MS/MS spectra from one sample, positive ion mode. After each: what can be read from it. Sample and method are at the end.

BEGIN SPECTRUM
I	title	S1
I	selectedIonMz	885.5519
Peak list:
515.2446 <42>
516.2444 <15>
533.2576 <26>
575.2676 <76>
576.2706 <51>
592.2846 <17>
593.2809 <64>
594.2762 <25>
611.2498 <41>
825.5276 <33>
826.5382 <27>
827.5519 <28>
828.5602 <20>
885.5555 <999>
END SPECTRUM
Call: Tentative composition C55H73N4O6+. Elutes at 11.1 min.
Annotated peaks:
  533.2576: C35H35NO4+•
  575.2676: C35H35N4O4+
  576.2706: C35H36N4O4+•
  592.2846: C38H40O6+•
  594.2762: C41H38O4+•
  825.5276: C53H69N4O4+ (C2H4O2 lost)
  885.5555: C55H73N4O6+ precursor
Ranked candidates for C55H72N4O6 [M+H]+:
  21% CC=C1c2cc3[nH]c4c(c3C)C(=O)C(C(=O)OC)=c4c3nc(cc4[nH]c(cc(n2)C1C)c(=C(C)O)c4C)C(C)C3CCC(=O)OCC=C(C)CCCC(C)CCCC(C)CCC=C(C)C
  6% CCC1c2cc3[nH]c4c(c3C)C(=O)C(C(=O)OC)=c4c3nc(cc4[nH]c(cc(n2)C1C)c(=C(C)O)c4C)C(C)C3CCC(=O)OCC=C(C)CCCC(C)CCC=C(C)CCC=C(C)C
  5% CC=C1c2cc3[nH]c4c(c5nc(cc6[nH]c(cc(n2)C1C)c(C(C)=O)c6C)C(C)C5CCC(=O)OCC=C(C)CCCC(C)CCCC(C)CCC=C(C)C)C(C(=O)OC)=C(O)c4c3C
  68% other

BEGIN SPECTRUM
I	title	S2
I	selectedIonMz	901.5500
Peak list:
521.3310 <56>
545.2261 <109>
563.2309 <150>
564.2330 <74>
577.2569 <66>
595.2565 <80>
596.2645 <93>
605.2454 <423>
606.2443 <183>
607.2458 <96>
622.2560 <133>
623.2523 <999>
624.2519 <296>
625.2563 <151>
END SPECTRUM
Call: [M+H]+ of C55H72N4O7; a weak lead is C=CC1=C(C)C2=NC1=CC1=NC(=C(CC)C1=CO)C=c1[nH]c3c(c1C)C(=O)C(O)(C(=O)OC)C=3C1=NC(=C2)C(C)C1CCC(=O)OCC=C(C)CCCC(C)CCCC(C)CCCC(C)C or something close to it. Elutes at 11.3 min.
Annotated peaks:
  521.3310: C27H45N4O6+
  545.2261: C31H33N2O7+
  563.2309: C33H31N4O5+
  577.2569: C37H37O6+
  595.2565: C34H35N4O6+
  596.2645: C36H38NO7+
  606.2443: C35H34N4O6+•
  607.2458: C36H35N2O7+
  622.2560: C36H36N3O7+
  623.2523: C35H35N4O7+
Ranked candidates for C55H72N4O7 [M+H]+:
  56% C=CC1=C(C)C2=NC1=CC1=NC(=C(CC)C1=CO)C=c1[nH]c3c(c1C)C(=O)C(O)(C(=O)OC)C=3C1=NC(=C2)C(C)C1CCC(=O)OCC=C(C)CCCC(C)CCCC(C)CCCC(C)C
  44% other

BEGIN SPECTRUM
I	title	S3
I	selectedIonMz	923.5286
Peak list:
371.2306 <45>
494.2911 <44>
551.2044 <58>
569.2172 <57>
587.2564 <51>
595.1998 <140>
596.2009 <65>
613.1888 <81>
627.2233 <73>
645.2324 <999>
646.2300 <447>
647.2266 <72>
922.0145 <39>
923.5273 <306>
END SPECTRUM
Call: Likely formula C55H72N4O7 ([M+Na]+, ion C55H72N4NaO7+). This scan alone may not settle the call. Elutes at 11.3 min.
Annotated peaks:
  494.2911: C30H40NO5+
  627.2233: C35H32N4NaO6+
  923.5273: C55H72N4NaO7+ precursor

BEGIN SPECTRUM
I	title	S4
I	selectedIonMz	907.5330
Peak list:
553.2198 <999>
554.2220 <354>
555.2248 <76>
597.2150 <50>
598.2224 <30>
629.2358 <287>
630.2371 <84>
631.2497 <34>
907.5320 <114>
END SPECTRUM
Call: Tentative composition C55H72N4NaO6+. Elutes at 11.4 min.
Annotated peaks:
  553.2198: C33H30N4NaO3+
  629.2358: C35H34N4NaO6+
  907.5320: C55H72N4NaO6+ precursor
Ranked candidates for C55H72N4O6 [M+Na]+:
  13% Pheophytin-b, C=Cc1c(C)c2cc3nc(c4c5[nH]c(cc6nc(cc1[nH]2)C(C=O)=C6CC)c(C)c5C(=O)C4C(=O)OC)C(CCC(=O)OCC=C(C)CCCC(C)CCCC(C)CCCC(C)C)C3C
  87% other

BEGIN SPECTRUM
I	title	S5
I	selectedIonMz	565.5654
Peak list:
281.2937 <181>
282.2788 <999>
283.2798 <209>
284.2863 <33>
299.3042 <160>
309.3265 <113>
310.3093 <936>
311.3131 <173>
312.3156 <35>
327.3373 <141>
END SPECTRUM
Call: [M+H]+ of C36H72N2O2; probably N-[2-(hexadecanoylamino)ethyl]octadecanamide, CCCCCCCCCCCCCCCCCC(=O)NCCNC(=O)CCCCCCCCCCCCCCC or a near isomer. Elutes at 11.4 min.
Annotated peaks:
  281.2937: C18H37N2+
  282.2788: C18H36NO+
  299.3042: C18H39N2O+
  309.3265: C20H41N2+
  310.3093: C20H40NO+
  327.3373: C20H43N2O+
Ranked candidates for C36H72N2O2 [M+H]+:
  73% N-[2-(hexadecanoylamino)ethyl]octadecanamide, CCCCCCCCCCCCCCCCCC(=O)NCCNC(=O)CCCCCCCCCCCCCCC
  27% other

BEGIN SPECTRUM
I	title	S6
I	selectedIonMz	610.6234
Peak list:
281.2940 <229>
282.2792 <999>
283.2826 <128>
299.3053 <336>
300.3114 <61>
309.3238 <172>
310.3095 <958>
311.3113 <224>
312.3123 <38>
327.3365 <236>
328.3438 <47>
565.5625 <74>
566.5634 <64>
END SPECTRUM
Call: Ranked ion formulas (unconfirmed): C38H80N3O2+ (68% of fragment height). Elutes at 11.5 min.

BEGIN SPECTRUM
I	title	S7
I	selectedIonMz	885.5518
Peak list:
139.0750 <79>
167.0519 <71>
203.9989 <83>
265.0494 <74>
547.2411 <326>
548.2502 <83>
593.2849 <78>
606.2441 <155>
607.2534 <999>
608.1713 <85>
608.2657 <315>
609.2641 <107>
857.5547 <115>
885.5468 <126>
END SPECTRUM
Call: Likely formula C55H72N4O6 ([M+H]+, ion C55H73N4O6+). Elutes at 11.7 min.
Annotated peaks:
  139.0750: C8H11O2+
  265.0494: C16H9O4+
  606.2441: C35H34N4O6+•
  607.2534: C35H35N4O6+
  608.2657: C35H36N4O6+•
  857.5547: C54H73N4O5+ (CO lost)
  885.5468: C55H73N4O6+ precursor
Ranked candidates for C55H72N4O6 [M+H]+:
  30% C=CC1=C(C)C2=NC1=CC1=NC(=C(CC)C1=CO)C=c1[nH]c3c(c1C)C(=O)C(C(=O)OC)C=3C1=NC(=C2)C(C)C1CCC(=O)OCC=C(C)CCCC(C)CCCC(C)CCCC(C)C
  7% C=CC1=C(C)C2=NC1=CC1=NC(=CC3=NC4=C(C5=NC(=C2)C(C)C5CCC(=O)OCC=C(C)CCCC(C)CCCC(C)CCCC(C)C)C(O)(C(=O)OC)C(=O)C4=C3C)C(CC)=C1C
  4% C=CC1=C2C=C3N=C(C=c4[nH]c5c(c4C)C(=O)C(C(=O)OC)C=5C4=NC(=CC(=N2)C1=CO)C(C)C4CCC(=O)OCC=C(C)CCCC(C)CCCC(C)CCCC(C)C)C(CC)=C3C
  59% other

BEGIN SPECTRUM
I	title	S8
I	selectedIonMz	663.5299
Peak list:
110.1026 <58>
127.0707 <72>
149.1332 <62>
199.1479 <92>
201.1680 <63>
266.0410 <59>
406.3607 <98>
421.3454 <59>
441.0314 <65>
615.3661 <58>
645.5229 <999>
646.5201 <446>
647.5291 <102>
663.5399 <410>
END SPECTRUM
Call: Likely inorganic or metal-containing ion. Elutes at 11.7 min.

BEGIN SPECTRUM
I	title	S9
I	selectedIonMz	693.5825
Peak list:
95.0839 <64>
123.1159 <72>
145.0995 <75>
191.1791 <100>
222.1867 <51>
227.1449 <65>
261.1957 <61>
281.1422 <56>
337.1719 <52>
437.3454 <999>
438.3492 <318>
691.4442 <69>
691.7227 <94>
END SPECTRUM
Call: Tentative composition C46H77O4+. This scan alone may not settle the call. Elutes at 11.9 min.

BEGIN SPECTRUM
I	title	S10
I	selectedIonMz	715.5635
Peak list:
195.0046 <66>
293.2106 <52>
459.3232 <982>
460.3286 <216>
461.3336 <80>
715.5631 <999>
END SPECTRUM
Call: Tentative composition C46H76NaO4+. This ion alone may not settle the call. Elutes at 11.9 min.
Annotated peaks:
  293.2106: C18H29O3+
  459.3232: C30H44NaO2+
  715.5631: C46H76NaO4+ precursor

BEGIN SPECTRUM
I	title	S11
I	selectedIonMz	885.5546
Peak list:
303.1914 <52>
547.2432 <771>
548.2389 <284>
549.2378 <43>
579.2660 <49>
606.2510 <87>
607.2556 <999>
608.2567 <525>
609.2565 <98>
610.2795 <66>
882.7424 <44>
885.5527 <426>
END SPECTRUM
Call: Tentative composition C55H73N4O6+. This scan alone may not settle the call. Elutes at 12.1 min.

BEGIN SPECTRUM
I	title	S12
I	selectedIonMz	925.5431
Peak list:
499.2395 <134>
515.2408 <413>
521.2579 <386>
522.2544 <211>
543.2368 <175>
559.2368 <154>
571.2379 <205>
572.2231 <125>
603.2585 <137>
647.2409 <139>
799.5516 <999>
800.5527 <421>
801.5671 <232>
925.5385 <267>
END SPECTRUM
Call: [M+Na]+ of C55H74N4O7; a weak lead is C=Cc1c(C)c2cc3nc(c4c5nc(cc6[nH]c(cc1[nH]2)c(C)c6CC)C(C)=C5C(=O)OC4(O)C(=O)OC)C(CCC(=O)OCC=C(C)CCCC(C)CCCC(C)CCCC(C)C)C3C or something close to it. Elutes at 12.1 min.
Annotated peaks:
  522.2544: C36H32N3O+
  559.2368: C34H31N4O4+
  571.2379: C37H33NO5+•
  572.2231: C29H33N4NaO7+•
  925.5385: C55H74N4NaO7+ precursor
Ranked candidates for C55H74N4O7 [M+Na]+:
  67% C=Cc1c(C)c2cc3nc(c4c5nc(cc6[nH]c(cc1[nH]2)c(C)c6CC)C(C)=C5C(=O)OC4(O)C(=O)OC)C(CCC(=O)OCC=C(C)CCCC(C)CCCC(C)CCCC(C)C)C3C
  33% other

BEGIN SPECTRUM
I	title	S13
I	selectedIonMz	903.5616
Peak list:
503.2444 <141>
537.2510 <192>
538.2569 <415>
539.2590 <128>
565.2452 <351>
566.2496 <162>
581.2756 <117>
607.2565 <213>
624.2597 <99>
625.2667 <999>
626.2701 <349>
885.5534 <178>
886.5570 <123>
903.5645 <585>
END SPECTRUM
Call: Tentative composition C55H75N4O7+. This ion alone may not settle the call. Elutes at 12.2 min.
Annotated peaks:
  537.2510: C32H33N4O4+
  565.2452: C33H33N4O5+
  581.2756: C34H37N4O5+
  607.2565: C35H35N4O6+
  625.2667: C35H37N4O7+
  885.5534: C55H73N4O6+ (H2O lost)
  886.5570: C55H74N4O6+•
  903.5645: C55H75N4O7+ precursor

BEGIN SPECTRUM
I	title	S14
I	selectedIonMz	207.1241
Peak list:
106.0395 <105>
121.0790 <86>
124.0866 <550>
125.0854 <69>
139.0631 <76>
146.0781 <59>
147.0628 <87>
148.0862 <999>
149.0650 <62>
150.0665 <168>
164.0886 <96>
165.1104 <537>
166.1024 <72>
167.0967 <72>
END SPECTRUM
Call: Likely formula C10H14N4O ([M+H]+, ion C10H15N4O+). This scan alone may not settle the call. Elutes at 12.2 min.
Annotated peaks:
  106.0395: C5H4N3+
  124.0866: C6H10N3+ (C4H5NO lost)
  148.0862: C8H10N3+ (C2H5NO lost)
  150.0665: C7H8N3O+ (C3H7N lost)

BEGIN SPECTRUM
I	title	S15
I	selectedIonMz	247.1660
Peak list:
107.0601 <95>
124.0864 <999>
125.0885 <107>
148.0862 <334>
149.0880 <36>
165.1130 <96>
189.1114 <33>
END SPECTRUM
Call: Tentative composition C12H19N6+. Elutes at 12.3 min.
Annotated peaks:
  107.0601: C6H7N2+
  124.0864: C6H10N3+
  148.0862: C8H10N3+ (C4H9N3 lost)
  165.1130: C8H13N4+ (C4H6N2 lost)

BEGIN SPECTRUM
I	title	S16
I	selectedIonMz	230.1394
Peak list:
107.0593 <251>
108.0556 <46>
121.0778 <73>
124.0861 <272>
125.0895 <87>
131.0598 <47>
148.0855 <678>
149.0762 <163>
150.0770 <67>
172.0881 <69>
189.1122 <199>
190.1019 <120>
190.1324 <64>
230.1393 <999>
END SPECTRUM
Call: Composition C12H16N5+; not identified further. This scan alone may not settle the call. Elutes at 12.3 min.

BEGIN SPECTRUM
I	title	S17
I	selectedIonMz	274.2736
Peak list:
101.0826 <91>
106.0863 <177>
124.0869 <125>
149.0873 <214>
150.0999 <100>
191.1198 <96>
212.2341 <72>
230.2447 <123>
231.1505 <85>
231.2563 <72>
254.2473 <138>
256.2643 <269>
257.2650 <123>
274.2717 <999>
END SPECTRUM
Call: Mass differences fit H2O to 256.2643. Small ions: 106.0863 C4H12NO2+. Elutes at 12.3 min.

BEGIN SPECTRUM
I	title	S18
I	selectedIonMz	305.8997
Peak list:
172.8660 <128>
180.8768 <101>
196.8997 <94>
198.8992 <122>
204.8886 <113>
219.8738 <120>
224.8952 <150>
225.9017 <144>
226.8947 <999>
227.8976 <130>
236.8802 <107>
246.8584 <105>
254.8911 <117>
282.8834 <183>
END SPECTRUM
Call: Likely inorganic or metal-containing ion. Elutes at 12.5 min.

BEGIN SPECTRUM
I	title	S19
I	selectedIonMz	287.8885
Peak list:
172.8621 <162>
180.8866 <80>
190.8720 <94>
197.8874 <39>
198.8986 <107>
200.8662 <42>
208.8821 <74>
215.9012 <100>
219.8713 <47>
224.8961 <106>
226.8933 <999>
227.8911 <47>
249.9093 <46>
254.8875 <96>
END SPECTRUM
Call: Likely inorganic or metal-containing ion. Elutes at 12.6 min.

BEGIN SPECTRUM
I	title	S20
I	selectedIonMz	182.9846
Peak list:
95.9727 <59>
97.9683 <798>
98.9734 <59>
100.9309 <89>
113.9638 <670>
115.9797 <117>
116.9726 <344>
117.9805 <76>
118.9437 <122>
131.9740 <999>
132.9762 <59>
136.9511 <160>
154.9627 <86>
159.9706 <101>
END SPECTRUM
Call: Likely inorganic or metal-containing ion. Elutes at 12.6 min.

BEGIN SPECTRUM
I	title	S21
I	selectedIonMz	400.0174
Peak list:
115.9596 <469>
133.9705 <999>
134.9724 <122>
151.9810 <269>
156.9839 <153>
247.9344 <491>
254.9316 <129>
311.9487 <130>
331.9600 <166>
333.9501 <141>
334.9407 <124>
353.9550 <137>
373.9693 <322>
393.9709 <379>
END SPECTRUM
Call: Likely inorganic or metal-containing ion. Elutes at 13.0 min.

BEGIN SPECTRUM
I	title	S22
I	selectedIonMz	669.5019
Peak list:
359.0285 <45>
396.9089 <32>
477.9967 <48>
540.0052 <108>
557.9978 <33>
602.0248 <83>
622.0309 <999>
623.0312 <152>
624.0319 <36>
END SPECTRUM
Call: Likely siloxane background ion. This scan alone may not settle the call. Elutes at 13.0 min.

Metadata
Source: Atta texana
Acquired on: maXis
Study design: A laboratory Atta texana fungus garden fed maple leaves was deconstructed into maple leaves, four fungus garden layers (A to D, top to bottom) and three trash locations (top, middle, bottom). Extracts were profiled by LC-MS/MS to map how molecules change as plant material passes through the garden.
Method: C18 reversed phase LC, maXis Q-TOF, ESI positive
Setting: trash location TM
Material: ant trash material
Extract: dichloromethane-methanol (2:1)
Title: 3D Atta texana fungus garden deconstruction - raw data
